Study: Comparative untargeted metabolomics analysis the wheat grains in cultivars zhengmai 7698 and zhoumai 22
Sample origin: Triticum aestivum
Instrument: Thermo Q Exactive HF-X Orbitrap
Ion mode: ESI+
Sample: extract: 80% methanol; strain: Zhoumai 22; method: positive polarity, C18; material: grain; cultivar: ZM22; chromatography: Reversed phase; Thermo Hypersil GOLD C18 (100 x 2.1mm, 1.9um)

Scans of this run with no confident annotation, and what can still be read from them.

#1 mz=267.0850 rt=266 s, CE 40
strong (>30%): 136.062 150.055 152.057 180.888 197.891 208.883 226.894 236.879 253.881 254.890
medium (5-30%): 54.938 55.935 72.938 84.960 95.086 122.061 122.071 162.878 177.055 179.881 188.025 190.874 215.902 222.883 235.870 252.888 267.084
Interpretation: Low-mass fragments fit 136.062 C5H6N5+, 122.071 C6H8N3+, 122.061 C7H8NO+, 95.086 C7H11+. No confident formula. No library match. The spectrum may be mixed.

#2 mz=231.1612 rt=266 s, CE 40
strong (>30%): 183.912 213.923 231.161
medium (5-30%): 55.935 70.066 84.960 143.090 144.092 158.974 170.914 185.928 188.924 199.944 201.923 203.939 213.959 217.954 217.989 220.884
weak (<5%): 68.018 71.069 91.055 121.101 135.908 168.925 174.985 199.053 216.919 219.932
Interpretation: Best ion formula, uncertain: C11H21N2O3+. What was isolated is the M+2 isotope of that ion. The spectrum may be mixed.

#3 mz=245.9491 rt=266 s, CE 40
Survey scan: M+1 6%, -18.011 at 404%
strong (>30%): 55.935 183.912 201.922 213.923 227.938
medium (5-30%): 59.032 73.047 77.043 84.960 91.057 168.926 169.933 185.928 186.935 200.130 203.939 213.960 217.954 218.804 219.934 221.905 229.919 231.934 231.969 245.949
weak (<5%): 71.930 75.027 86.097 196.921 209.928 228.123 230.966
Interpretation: Reads as inorganic or metal-containing ion.

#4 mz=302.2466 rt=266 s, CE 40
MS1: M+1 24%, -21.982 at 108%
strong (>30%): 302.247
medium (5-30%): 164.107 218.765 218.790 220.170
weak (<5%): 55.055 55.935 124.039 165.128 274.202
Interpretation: Best ion formula, uncertain: C20H32NO+. This scan alone may not settle the call.

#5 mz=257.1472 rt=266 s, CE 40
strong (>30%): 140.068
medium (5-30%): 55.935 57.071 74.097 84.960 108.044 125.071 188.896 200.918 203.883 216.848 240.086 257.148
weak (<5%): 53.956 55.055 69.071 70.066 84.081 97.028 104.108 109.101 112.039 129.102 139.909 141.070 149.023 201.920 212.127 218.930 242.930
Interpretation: The ion is C10H22N2NaO4+. This scan alone may not settle the call. The spectrum may be mixed.
Annotated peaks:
- 257.148: C10H22N2NaO4+ (precursor)
- 140.068: C5H11NNaO2+ loss of C5H11NO2
- 129.102: C6H13N2O+ loss of C4H9NaO3
- 125.071: C6H9N2O+ loss of C4H13NaO3
- 108.044: C6H6NO+ loss of C4H16NNaO3
- 104.108: C5H14NO+ loss of C5H8NNaO3
- 97.028: C5H5O2+ loss of C5H17N2NaO2
- 84.081: C5H10N+ loss of C5H12NNaO4
- 74.097: C4H12N+ loss of C6H10NNaO4
- 70.066: C4H8N+ loss of C6H14NNaO4
- 57.071: C4H9+

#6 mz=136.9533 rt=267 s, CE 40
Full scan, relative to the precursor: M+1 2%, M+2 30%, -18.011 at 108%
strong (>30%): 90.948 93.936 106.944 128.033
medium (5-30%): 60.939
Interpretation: Reads as inorganic or metal-containing ion.

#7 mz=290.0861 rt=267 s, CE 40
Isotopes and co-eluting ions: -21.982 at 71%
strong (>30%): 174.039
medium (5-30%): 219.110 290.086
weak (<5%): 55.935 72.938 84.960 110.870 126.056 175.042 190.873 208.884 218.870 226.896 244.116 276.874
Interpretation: [M+Na]+ of C10H13N5O4; a weak lead is Adenosine, Nc1ncnc2c1ncn2C1OC(CO)C(O)C1O or something close to it. Another ion of the same compound would help confirm this.
Annotated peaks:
- 290.086: C10H13N5NaO4+ (precursor)
- 174.039: C5H5N5NaO+ loss of C5H8O3

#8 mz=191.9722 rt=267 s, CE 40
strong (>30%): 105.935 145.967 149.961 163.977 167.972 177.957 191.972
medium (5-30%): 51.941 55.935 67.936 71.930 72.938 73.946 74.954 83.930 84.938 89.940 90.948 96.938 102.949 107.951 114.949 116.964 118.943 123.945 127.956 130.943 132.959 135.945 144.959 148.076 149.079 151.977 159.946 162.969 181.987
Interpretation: Reads as inorganic or metal-containing ion. The spectrum may be mixed.

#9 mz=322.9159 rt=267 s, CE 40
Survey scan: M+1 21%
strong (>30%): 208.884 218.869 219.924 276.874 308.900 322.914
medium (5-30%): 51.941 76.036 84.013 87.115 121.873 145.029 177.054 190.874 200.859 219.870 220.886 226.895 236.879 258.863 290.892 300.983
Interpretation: Reads as inorganic or metal-containing ion.

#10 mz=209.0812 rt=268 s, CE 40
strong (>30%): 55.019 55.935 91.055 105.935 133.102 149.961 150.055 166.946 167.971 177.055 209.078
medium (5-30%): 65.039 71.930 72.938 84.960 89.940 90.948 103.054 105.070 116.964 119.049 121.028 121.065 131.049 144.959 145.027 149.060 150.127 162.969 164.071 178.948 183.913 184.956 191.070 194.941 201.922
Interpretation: Precursor loses CH4O to 177.055. Low-mass fragments fit 133.102 C10H13+, 105.070 C8H9+, 103.054 C8H7+, 91.055 C7H7+, 65.039 C5H5+, 55.019 C3H3O+. No confident formula. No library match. The spectrum may be mixed.

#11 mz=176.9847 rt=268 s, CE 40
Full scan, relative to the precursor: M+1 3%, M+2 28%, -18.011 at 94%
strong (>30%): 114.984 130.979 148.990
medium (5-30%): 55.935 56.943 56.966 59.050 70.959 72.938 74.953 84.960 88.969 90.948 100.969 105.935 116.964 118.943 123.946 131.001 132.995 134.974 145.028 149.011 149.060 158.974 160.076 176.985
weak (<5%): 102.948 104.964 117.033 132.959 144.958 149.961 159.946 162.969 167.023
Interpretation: Reads as inorganic or metal-containing ion.

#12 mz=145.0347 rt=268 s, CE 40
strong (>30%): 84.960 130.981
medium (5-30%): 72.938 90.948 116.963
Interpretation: Reads as inorganic or metal-containing ion. The spectrum may be mixed.

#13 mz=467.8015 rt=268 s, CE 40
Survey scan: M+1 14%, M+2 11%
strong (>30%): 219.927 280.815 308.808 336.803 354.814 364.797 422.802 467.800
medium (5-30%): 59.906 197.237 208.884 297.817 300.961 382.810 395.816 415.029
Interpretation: Reads as inorganic or metal-containing ion.

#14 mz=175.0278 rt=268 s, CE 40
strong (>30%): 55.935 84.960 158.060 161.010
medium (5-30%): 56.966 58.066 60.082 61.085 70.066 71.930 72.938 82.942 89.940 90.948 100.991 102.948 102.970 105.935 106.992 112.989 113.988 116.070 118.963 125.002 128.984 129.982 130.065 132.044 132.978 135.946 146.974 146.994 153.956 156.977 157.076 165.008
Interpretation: Reads as inorganic or metal-containing ion. The spectrum may be mixed.

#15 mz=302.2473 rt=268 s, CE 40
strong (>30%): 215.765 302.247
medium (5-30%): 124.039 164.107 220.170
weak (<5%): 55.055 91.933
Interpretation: Best ion formula, uncertain: C20H32NO+. This scan alone may not settle the call. The spectrum may be mixed.

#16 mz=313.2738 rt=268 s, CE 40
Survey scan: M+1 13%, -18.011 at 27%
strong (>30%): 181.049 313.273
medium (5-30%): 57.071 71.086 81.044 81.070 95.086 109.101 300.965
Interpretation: The ion is C19H37O3+.
Annotated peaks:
- 313.273: C19H37O3+ (precursor)
- 109.101: C8H13+
- 95.086: C7H11+
- 81.070: C6H9+
- 71.086: C5H11+
- 57.071: C4H9+
